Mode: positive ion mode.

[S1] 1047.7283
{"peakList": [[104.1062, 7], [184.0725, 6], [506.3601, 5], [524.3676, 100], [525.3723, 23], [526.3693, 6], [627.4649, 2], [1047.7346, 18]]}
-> Ion formula C52H109N2O14P2+; adduct and structure open. Some main peaks are unassigned, so the spectrum may be mixed. Elutes at 7.4 min.

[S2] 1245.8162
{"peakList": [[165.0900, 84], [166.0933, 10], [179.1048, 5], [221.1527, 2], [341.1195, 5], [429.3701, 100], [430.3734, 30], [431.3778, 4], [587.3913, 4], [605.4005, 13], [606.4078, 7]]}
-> Best ion formula, uncertain: C70H117O18+. Elutes at 7.5 min.
Fragment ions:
  429.3701 C29H49O2+
  165.0900 C10H13O2+

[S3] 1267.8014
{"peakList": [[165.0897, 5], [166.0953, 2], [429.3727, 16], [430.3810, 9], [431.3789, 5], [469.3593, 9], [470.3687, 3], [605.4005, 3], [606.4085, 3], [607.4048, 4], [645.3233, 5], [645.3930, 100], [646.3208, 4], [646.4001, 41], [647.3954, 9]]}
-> Best ion formula, uncertain: C70H116NaO18+. Some main peaks are unassigned, so the spectrum may be mixed. Elutes at 7.5 min.

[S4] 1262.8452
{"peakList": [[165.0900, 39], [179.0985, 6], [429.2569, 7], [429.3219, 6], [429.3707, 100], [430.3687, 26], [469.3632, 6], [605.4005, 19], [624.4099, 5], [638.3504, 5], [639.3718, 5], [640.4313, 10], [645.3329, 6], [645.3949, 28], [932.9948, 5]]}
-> Best ion formula, uncertain: C70H120NO18+. This ion alone may not settle the call. Elutes at 7.5 min.
Fragment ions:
  430.3687 C28H48NO2+
  429.3707 C29H49O2+
  429.3219 C24H45O6+
  429.2569 C33H33+
  165.0900 C10H13O2+

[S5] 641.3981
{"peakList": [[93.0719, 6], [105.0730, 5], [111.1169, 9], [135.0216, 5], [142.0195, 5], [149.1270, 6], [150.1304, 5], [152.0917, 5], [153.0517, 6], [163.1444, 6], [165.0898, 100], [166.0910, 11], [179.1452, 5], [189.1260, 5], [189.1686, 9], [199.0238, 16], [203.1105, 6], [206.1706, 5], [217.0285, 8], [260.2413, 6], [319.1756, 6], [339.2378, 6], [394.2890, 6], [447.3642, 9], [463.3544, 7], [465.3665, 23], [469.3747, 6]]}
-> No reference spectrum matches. No confident formula. Precursor loses C6H8O6 to 465.3665. Fragments with one fitting formula: 111.1169 C8H15+. Elutes at 7.6 min.

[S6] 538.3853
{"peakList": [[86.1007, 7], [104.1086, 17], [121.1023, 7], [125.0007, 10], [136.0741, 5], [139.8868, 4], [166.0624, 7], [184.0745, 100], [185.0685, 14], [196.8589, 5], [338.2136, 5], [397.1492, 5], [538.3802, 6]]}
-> A weak lead: LPC 19:0, C27H56NO7P, [M+H]+. Elutes at 7.8 min.
Fragment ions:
  538.3802 C27H57NO7P+ precursor
  185.0685 C8H11NO4+•
  184.0745 C12H10NO+
  166.0624 C5H13NO3P+
  125.0007 C2H6O4P+

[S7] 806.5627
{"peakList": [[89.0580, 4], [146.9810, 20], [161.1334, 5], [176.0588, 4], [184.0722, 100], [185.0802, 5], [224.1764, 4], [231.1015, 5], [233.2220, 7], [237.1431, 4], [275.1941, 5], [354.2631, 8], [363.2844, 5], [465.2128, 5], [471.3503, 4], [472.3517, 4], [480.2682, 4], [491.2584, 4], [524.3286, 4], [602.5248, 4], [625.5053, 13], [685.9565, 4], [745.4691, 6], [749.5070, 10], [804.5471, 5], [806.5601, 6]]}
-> Likely formula C46H80NO8P ([M+H]+, ion C46H81NO8P+). Elutes at 8.2 min.
Fragment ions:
  806.5601 C46H81NO8P+ precursor
  749.5070 C43H74O8P+ loss of C3H7N
  354.2631 C20H36NO4+
  231.1015 C14H15O3+
  185.0802 C9H13O4+
  184.0722 C5H15NO4P+
  161.1334 C12H17+

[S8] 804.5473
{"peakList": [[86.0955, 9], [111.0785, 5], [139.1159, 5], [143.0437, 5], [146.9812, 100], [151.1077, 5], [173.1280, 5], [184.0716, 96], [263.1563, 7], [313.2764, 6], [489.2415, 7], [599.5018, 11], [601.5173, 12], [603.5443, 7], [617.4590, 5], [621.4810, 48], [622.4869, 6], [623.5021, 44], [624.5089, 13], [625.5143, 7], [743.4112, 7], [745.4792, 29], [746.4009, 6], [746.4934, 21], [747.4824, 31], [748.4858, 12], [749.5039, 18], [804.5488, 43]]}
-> Best ion formula, uncertain: C46H79NO8P+. Elutes at 8.3 min.
Fragment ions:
  804.5488 C46H79NO8P+ precursor
  747.4824 C42H70NO8P+•
  745.4792 C43H70O8P+ loss of C3H9N
  601.5173 C39H69O4+
  599.5018 C39H67O4+
  489.2415 C27H38O6P+
  184.0716 C9H12O4+•
  86.0955 C5H12N+

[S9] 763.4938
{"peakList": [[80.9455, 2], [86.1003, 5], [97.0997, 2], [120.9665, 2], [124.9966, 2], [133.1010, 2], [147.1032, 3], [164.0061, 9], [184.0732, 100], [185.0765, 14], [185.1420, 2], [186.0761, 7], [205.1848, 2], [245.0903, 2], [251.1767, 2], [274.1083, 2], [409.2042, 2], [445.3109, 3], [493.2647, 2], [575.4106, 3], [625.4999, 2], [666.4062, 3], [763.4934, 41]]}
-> Best ion formula, uncertain: C40H73N2NaO8P+. This ion alone may not settle the call. Elutes at 8.4 min.

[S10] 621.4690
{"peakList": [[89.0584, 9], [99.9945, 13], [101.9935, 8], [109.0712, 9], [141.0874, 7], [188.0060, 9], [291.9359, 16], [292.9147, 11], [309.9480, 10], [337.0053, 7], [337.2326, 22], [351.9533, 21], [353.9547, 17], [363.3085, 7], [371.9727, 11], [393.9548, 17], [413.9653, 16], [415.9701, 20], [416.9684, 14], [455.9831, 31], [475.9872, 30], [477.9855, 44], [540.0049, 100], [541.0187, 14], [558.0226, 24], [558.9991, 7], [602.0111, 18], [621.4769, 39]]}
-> Best ion formula, uncertain: C35H66NaO7+. This ion alone may not settle the call. Some main peaks are unassigned, so the spectrum may be mixed. Elutes at 8.4 min.

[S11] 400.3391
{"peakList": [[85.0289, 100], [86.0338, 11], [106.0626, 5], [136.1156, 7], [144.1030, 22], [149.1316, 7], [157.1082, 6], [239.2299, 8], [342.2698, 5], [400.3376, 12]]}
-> Ion formula C23H46NO4+; adduct and structure open. This scan alone may not settle the call. Elutes at 8.5 min.
Fragment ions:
  400.3376 C23H46NO4+ precursor
  149.1316 C11H17+
  85.0289 C4H5O2+

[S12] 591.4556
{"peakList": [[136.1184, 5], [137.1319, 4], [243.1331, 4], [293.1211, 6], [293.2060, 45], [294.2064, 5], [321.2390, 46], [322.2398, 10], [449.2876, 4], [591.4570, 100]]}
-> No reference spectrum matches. Tentative formulas, best first: C31H63N2O8+ 0.20. Fragments with one fitting formula: 137.1319 C10H17+. Elutes at 8.5 min.

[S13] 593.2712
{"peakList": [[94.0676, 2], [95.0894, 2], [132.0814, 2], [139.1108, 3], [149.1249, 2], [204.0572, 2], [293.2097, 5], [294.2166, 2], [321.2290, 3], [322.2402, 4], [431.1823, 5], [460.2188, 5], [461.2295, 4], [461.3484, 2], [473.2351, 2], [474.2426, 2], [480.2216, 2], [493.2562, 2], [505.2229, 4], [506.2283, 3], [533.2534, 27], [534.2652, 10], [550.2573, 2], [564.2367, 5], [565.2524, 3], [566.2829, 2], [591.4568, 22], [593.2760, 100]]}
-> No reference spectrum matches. No confident formula. Precursor loses C2H4O2 to 533.2534, C5H8O4 to 461.2295. Fragments with one fitting formula: 132.0814 C9H10N+. Elutes at 8.6 min.

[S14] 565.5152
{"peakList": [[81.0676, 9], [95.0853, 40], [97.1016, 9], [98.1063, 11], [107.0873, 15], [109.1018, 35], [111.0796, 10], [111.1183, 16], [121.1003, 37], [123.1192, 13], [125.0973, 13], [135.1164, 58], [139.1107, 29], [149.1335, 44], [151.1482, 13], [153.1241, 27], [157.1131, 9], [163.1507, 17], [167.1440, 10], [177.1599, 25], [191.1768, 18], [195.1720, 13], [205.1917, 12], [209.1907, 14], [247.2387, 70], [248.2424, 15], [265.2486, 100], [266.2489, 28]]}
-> Ion formula C36H69O4+; adduct and structure open. This scan alone may not settle the call. Some main peaks are unassigned, so the spectrum may be mixed. Elutes at 8.8 min.

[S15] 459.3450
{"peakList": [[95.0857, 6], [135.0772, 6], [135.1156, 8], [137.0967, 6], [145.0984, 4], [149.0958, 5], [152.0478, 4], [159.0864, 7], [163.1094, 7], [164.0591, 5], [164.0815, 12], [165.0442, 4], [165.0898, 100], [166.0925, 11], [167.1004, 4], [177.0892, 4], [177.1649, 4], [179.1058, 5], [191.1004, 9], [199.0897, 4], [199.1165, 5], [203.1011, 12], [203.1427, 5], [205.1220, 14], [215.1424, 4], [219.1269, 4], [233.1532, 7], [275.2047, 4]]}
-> Best ion formula, uncertain: C29H47O4+. Class: Prenol lipids. Elutes at 8.9 min.
Fragment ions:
  233.1532 C15H21O2+
  205.1220 C13H17O2+
  203.1427 C14H19O+
  179.1058 C11H15O2+
  165.0898 C10H13O2+
  149.0958 C10H13O+
  137.0967 C9H13O+
  135.1156 C10H15+
  95.0857 C7H11+

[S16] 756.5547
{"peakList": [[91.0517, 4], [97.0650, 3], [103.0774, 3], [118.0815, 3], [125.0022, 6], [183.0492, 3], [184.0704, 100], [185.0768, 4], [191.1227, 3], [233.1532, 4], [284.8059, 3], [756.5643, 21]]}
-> Ion formula C42H79NO8P+; adduct and structure open. This scan alone may not settle the call. Elutes at 9.9 min.

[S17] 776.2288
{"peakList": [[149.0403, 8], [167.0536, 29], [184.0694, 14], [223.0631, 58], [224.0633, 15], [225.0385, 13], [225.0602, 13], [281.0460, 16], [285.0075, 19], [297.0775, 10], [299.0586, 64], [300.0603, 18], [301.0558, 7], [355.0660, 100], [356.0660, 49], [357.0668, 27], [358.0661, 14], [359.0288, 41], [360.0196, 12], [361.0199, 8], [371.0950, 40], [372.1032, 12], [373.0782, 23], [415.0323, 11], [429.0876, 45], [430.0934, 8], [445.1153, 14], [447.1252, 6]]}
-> Likely siloxane background ion. Elutes at 10.2 min.

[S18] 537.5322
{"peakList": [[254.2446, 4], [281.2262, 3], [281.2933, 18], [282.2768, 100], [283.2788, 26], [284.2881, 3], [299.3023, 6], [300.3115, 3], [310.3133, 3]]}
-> Likely formula C34H68N2O2 ([M+H]+, ion C34H69N2O2+). This scan alone may not settle the call. Elutes at 10.2 min.
Chance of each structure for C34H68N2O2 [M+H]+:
  N-[2-(hexadecanoylamino)ethyl]hexadecanamide, CCCCCCCCCCCCCCCC(=O)NCCNC(=O)CCCCCCCCCCCCCCC: 0.45
  none of these: 0.55
Fragment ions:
  282.2768 C18H36NO+
  281.2933 C18H37N2+

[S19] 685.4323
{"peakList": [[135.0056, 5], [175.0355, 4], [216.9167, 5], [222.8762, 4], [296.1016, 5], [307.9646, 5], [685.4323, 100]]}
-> Best ion formula, uncertain: C42H63NaO4P+. This ion alone may not settle the call. Elutes at 11.7 min.

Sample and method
Sample origin: Mus musculus
Instrument: maXis
Material: ileum
Health: healthy
Extract: methanol-water (7:3)
Background: antibiotic treated (ampicillin, vancomycin, neomycin, metronidazole)
Treatment: gavage of Taurocholic acid
Method: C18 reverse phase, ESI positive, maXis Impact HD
Study: Antibiotic Mice All Tissue
